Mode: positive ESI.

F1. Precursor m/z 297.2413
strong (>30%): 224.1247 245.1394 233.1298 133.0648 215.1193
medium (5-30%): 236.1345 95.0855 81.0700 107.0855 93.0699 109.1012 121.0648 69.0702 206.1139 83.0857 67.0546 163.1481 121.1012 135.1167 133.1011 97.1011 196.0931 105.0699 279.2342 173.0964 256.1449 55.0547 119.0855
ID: Ion formula probably C18H33O3+. This scan alone may not settle the call. Some main peaks are unassigned, so the spectrum may be mixed. Eluted at 5.4 min.

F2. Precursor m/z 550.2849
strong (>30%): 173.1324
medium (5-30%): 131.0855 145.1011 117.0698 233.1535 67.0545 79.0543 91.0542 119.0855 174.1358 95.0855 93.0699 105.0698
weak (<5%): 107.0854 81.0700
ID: Ion C25H44NO12+, likely [M+NH4]+ of C25H40O12; structure open. Eluted at 5.4 min.
Assigned peaks: m/z 67.0545 C5H7+; m/z 79.0543 C6H7+; m/z 81.0700 C6H9+; m/z 91.0542 C7H7+; m/z 93.0699 C7H9+; m/z 95.0855 C7H11+; m/z 105.0698 C8H9+; m/z 107.0854 C8H11+; m/z 117.0698 C9H9+; m/z 119.0855 C9H11+; m/z 131.0855 C10H11+; m/z 145.1011 C11H13+; m/z 173.1324 C13H17+; m/z 233.1535 C15H21O2+

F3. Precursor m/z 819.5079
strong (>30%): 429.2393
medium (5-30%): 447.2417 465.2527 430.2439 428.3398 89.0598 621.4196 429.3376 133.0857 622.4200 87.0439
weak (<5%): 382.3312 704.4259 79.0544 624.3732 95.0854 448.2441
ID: Fragments with one fitting formula: 89.0598 C4H9O2+, 87.0439 C4H7O2+. Eluted at 5.4 min.

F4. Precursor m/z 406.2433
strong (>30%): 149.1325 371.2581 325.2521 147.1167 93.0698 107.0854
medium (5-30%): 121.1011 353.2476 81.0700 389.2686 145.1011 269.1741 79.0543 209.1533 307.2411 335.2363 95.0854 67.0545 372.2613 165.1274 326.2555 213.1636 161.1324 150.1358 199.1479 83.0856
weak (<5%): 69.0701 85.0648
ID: Ion C19H36NO8+, likely [M+NH4]+ of C19H32O8; structure open. This scan alone may not settle the call. Eluted at 5.4 min.
Assigned peaks: m/z 67.0545 C5H7+; m/z 69.0701 C5H9+; m/z 79.0543 C6H7+; m/z 81.0700 C6H9+; m/z 83.0856 C6H11+; m/z 85.0648 C5H9O+; m/z 93.0698 C7H9+; m/z 95.0854 C7H11+; m/z 107.0854 C8H11+; m/z 121.1011 C9H13+; m/z 145.1011 C11H13+; m/z 147.1167 C11H15+; m/z 149.1325 C11H17+; m/z 161.1324 C12H17+; m/z 165.1274 C11H17O+; m/z 199.1479 C15H19+; m/z 209.1533 C13H21O2+; m/z 213.1636 C16H21+; m/z 269.1741 C15H25O4+

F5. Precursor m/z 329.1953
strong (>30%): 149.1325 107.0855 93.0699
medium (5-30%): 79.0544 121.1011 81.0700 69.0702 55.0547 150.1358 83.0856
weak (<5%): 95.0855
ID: Ion C17H29O6+, likely [M+H]+ of C17H28O6; structure open. Class: Carboxylic acids and derivatives. Eluted at 5.5 min.
Assigned peaks: m/z 55.0547 C4H7+; m/z 69.0702 C5H9+; m/z 79.0544 C6H7+; m/z 81.0700 C6H9+; m/z 83.0856 C6H11+; m/z 93.0699 C7H9+; m/z 95.0855 C7H11+; m/z 107.0855 C8H11+; m/z 121.1011 C9H13+; m/z 149.1325 C11H17+

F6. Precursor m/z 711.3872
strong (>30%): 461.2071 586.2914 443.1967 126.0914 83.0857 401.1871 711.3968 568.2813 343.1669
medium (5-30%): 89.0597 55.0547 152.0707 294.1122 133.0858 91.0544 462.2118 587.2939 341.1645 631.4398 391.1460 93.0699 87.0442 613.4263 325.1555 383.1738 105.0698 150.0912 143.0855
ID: Fragments with one fitting formula: 152.0707 C8H10NO2+, 143.0855 C11H11+, 105.0698 C8H9+, 93.0699 C7H9+, 91.0544 C7H7+, 89.0597 C4H9O2+, 87.0442 C4H7O2+, 83.0857 C6H11+, 55.0547 C4H7+. Commonly read as 91.0544 (benzyl or tropylium), 89.0597 (polyethylene glycol unit), though other structures fit. Eluted at 5.3 min.

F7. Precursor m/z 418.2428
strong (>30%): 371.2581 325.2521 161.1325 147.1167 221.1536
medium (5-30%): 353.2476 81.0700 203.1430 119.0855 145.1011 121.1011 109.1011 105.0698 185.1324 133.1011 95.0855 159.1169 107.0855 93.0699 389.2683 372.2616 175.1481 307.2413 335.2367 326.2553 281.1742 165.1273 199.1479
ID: Ion C20H36NO8+, likely [M+NH4]+ of C20H32O8; structure open. Eluted at 5.4 min.
Assigned peaks: m/z 81.0700 C6H9+; m/z 93.0699 C7H9+; m/z 95.0855 C7H11+; m/z 105.0698 C8H9+; m/z 107.0855 C8H11+; m/z 109.1011 C8H13+; m/z 119.0855 C9H11+; m/z 121.1011 C9H13+; m/z 145.1011 C11H13+; m/z 147.1167 C11H15+; m/z 159.1169 C12H15+; m/z 161.1325 C12H17+; m/z 165.1273 C11H17O+; m/z 175.1481 C13H19+; m/z 185.1324 C14H17+; m/z 199.1479 C15H19+; m/z 203.1430 C14H19O+; m/z 221.1536 C14H21O2+; m/z 281.1742 C16H25O4+

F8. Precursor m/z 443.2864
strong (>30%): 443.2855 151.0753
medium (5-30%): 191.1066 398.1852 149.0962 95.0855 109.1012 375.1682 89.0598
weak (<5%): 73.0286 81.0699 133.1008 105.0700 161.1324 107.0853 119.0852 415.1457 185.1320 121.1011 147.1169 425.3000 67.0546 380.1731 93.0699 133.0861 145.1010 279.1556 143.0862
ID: Ion formula probably C24H40N2NaO4+. This ion alone may not settle the call. Eluted at 5.2 min.
Assigned peaks: m/z 67.0546 C5H7+; m/z 73.0286 C3H5O2+; m/z 81.0699 C6H9+; m/z 93.0699 C7H9+; m/z 95.0855 C7H11+; m/z 105.0700 C8H9+; m/z 107.0853 C8H11+; m/z 109.1012 C8H13+; m/z 119.0852 C9H11+; m/z 121.1011 C9H13+; m/z 143.0862 C11H11+; m/z 145.1010 C11H13+; m/z 147.1169 C11H15+; m/z 149.0962 C10H13O+; m/z 151.0753 C9H11O2+; m/z 161.1324 C12H17+; m/z 185.1320 C14H17+; m/z 191.1066 C12H15O2+; m/z 279.1556 C14H24NaO4+; m/z 443.2855 precursor

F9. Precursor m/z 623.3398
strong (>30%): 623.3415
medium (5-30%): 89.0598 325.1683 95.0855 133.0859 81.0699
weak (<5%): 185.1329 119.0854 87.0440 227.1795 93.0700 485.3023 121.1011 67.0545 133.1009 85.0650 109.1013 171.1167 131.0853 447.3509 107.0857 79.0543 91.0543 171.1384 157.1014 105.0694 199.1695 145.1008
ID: Fragments with one fitting formula: 171.1384 C10H19O2+, 171.1167 C13H15+, 157.1014 C12H13+, 145.1008 C11H13+, 131.0853 C10H11+, 121.1011 C9H13+, 119.0854 C9H11+, 109.1013 C8H13+, 107.0857 C8H11+, 105.0694 C8H9+, 95.0855 C7H11+, 93.0700 C7H9+, 91.0543 C7H7+, 89.0598 C4H9O2+, 87.0440 C4H7O2+, 85.0650 C5H9O+, 81.0699 C6H9+, 79.0543 C6H7+, 67.0545 C5H7+. Commonly read as 89.0598 (polyethylene glycol unit), though other structures fit. Eluted at 5.2 min.

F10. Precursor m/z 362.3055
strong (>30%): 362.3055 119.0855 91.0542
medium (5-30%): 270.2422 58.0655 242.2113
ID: [M]+ of C23H40NO2; a weak lead is C[N+](C)(CCCCCCCCCCCCCC(=O)O)Cc1ccccc1 or something close to it. Eluted at 5.4 min.
Assigned peaks: m/z 58.0655 C3H8N+; m/z 91.0542 C7H7+; m/z 119.0855 C9H11+; m/z 242.2113 C14H28NO2+; m/z 270.2422 C16H32NO2+ loss of C7H8; m/z 362.3055 precursor
Structure candidates for C23H40NO2 [M]+, most likely first: C[N+](C)(CCCCCCCCCCCCCC(=O)O)Cc1ccccc1: 0.66; other: 0.34

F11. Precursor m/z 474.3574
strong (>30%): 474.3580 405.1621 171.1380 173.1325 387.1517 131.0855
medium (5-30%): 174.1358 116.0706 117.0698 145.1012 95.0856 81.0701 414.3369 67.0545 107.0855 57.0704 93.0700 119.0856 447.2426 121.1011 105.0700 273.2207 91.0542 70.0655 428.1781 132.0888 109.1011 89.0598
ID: Ion formula probably C29H48NO4+. This spectrum alone may not be enough to confirm it. Eluted at 5.4 min.
Assigned peaks: m/z 57.0704 C4H9+; m/z 67.0545 C5H7+; m/z 81.0701 C6H9+; m/z 91.0542 C7H7+; m/z 93.0700 C7H9+; m/z 95.0856 C7H11+; m/z 105.0700 C8H9+; m/z 107.0855 C8H11+; m/z 109.1011 C8H13+; m/z 117.0698 C9H9+; m/z 119.0856 C9H11+; m/z 121.1011 C9H13+; m/z 131.0855 C10H11+; m/z 145.1012 C11H13+; m/z 171.1380 C10H19O2+; m/z 173.1325 C13H17+; m/z 273.2207 C19H29O+; m/z 414.3369 C27H44NO2+ loss of C2H4O2; m/z 474.3580 precursor

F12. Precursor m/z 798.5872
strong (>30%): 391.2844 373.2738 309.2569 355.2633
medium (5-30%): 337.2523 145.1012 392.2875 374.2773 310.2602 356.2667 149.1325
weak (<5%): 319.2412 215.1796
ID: Likely 12-Ketolithocholic acid, CC(CCC(=O)O)C1CCC2C3CCC4CC(O)CCC4(C)C3CC(=O)C12C or a close isomer (C24H38O4, [2M+NH4]+). This ion alone may not settle the call. Eluted at 5.4 min.
Assigned peaks: m/z 145.1012 C11H13+; m/z 149.1325 C11H17+; m/z 215.1796 C16H23+; m/z 309.2569 C23H33+; m/z 319.2412 C24H31+; m/z 337.2523 C24H33O+; m/z 355.2633 C24H35O2+; m/z 373.2738 C24H37O3+; m/z 391.2844 C24H39O4+

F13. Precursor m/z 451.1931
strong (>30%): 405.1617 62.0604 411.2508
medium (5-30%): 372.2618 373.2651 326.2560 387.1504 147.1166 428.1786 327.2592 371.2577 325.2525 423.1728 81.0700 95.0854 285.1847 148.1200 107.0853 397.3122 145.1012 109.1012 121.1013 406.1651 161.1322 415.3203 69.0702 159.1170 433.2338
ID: Fragments with one fitting formula: 161.1322 C12H17+, 159.1170 C12H15+, 147.1166 C11H15+, 145.1012 C11H13+, 121.1013 C9H13+, 109.1012 C8H13+, 107.0853 C8H11+, 95.0854 C7H11+, 81.0700 C6H9+, 69.0702 C5H9+, 62.0604 C2H8NO+. Eluted at 5.4 min.

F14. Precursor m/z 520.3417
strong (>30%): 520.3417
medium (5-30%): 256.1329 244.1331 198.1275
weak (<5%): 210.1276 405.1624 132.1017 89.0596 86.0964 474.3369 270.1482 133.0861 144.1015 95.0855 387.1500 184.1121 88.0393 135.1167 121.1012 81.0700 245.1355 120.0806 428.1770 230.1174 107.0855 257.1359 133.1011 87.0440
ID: Neutral losses: CH2O2 to 474.3369. Fragments with one fitting formula: 135.1167 C10H15+, 121.1012 C9H13+, 120.0806 C8H10N+, 107.0855 C8H11+, 95.0855 C7H11+, 89.0596 C4H9O2+, 88.0393 C3H6NO2+, 87.0440 C4H7O2+, 86.0964 C5H12N+, 81.0700 C6H9+. Commonly read as 89.0596 (polyethylene glycol unit), 86.0964 (leucine or isoleucine immonium), though other structures fit. Candidate ion formulas, none certain: C26H51NO7P+, score 0.08. Eluted at 5.5 min.

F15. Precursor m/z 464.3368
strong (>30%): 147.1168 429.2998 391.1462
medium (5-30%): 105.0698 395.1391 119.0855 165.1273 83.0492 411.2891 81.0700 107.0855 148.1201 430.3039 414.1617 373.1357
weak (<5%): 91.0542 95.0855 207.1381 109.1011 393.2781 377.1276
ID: Ion C27H46NO5+, likely [M+NH4]+ of C27H42O5; structure open. Eluted at 5.3 min.
Assigned peaks: m/z 81.0700 C6H9+; m/z 83.0492 C5H7O+; m/z 91.0542 C7H7+; m/z 95.0855 C7H11+; m/z 105.0698 C8H9+; m/z 107.0855 C8H11+; m/z 109.1011 C8H13+; m/z 119.0855 C9H11+; m/z 147.1168 C11H15+; m/z 165.1273 C11H17O+; m/z 207.1381 C13H19O2+; m/z 393.2781 C27H37O2+ loss of H9NO3; m/z 411.2891 C27H39O3+ loss of 2 H2O + NH3; m/z 429.2998 C27H41O4+ loss of H2O + NH3

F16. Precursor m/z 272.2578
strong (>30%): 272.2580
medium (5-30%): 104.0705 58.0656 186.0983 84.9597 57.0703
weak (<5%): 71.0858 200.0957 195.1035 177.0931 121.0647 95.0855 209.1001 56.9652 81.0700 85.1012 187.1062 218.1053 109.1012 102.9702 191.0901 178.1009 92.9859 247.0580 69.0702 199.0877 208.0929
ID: Ion C16H34NO2+, likely [M+H]+ of C16H33NO2; structure open. Eluted at 5.3 min.
Assigned peaks: m/z 57.0703 C4H9+; m/z 58.0656 C3H8N+; m/z 69.0702 C5H9+; m/z 71.0858 C5H11+; m/z 81.0700 C6H9+; m/z 85.1012 C6H13+; m/z 95.0855 C7H11+; m/z 104.0705 C4H10NO2+; m/z 109.1012 C8H13+; m/z 272.2580 precursor
Structure candidates for C16H33NO2 [M+H]+, most likely first: 2-(Dodecyldimethylammonio)acetate, CCCCCCCCCCCC[N+](C)(C)CC(=O)[O-]: 0.33; other: 0.67

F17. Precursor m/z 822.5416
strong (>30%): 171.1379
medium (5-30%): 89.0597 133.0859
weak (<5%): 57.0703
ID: Likely CCCCCCCC(=O)OCCOCCOCCOCCOCCOCCOCCOCCOCCOCCOCCOCCOCCOCCOCCO (C38H76O17, [M+NH4]+). Eluted at 5.3 min.
Assigned peaks: m/z 57.0703 C4H9+ from *CCCC; m/z 89.0597 C4H9O2+ from *CCOCCO; m/z 171.1379 C10H19O2+ from *CCOC(=O)CCCCCCC
Structure candidates for C38H76O17 [M+NH4]+, most likely first: CCCCCCCC(=O)OCCOCCOCCOCCOCCOCCOCCOCCOCCOCCOCCOCCOCCOCCOCCO: 0.73; CCCCC(CC)C(=O)OCCOCCOCCOCCOCCOCCOCCOCCOCCOCCOCCOCCOCCOCCOCCO: 0.04; other: 0.23

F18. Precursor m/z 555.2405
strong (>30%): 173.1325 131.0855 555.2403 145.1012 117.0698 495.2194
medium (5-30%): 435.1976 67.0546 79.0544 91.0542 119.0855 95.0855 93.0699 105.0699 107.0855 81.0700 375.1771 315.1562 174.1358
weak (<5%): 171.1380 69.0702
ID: Ion C25H40NaO12+, likely [M+Na]+ of C25H40O12; structure open. This ion alone may not settle the call. Eluted at 5.3 min.
Assigned peaks: m/z 67.0546 C5H7+; m/z 69.0702 C5H9+; m/z 79.0544 C6H7+; m/z 81.0700 C6H9+; m/z 91.0542 C7H7+; m/z 93.0699 C7H9+; m/z 95.0855 C7H11+; m/z 105.0699 C8H9+; m/z 107.0855 C8H11+; m/z 117.0698 C9H9+; m/z 119.0855 C9H11+; m/z 131.0855 C10H11+; m/z 145.1012 C11H13+; m/z 171.1380 C10H19O2+; m/z 173.1325 C13H17+; m/z 315.1562 C17H24NaO4+; m/z 375.1771 C19H28NaO6+; m/z 435.1976 C21H32NaO8+; m/z 495.2194 C23H36NaO10+ loss of C2H4O2; m/z 555.2403 precursor

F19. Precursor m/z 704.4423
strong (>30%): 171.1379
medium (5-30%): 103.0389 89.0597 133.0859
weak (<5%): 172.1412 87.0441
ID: Tentatively CCCCCCCC(=O)OCCOCCOCCOCCOCCOCCOCCOCCOCCOCCOCCOCC(=O)O (C32H62O15, [M+NH4]+). Class: Carboxylic acids and derivatives. Eluted at 5.3 min.
Assigned peaks: m/z 87.0441 C4H7O2+; m/z 89.0597 C4H9O2+; m/z 103.0389 C4H7O3+; m/z 171.1379 C10H19O2+
Structure candidates for C32H62O15 [M+NH4]+, most likely first: CCCCCCCC(=O)OCCOCCOCCOCCOCCOCCOCCOCCOCCOCCOCCOCC(=O)O: 0.54; CCCCCCCC(=O)OCCOC(=O)COCCOCCOCCOCCOCCOCCOCCOCCOCCOCCO (in silico): 0.03; other: 0.43

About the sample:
Source: Homo sapiens
Mass spectrometer: Q Exactive
Study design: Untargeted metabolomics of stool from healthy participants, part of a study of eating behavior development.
Material: stool
Clinical group: healthy
Extract: ethanol-water (9:1)
Method: C18 RP-UHPLC, Q Exactive, positive mode
Study: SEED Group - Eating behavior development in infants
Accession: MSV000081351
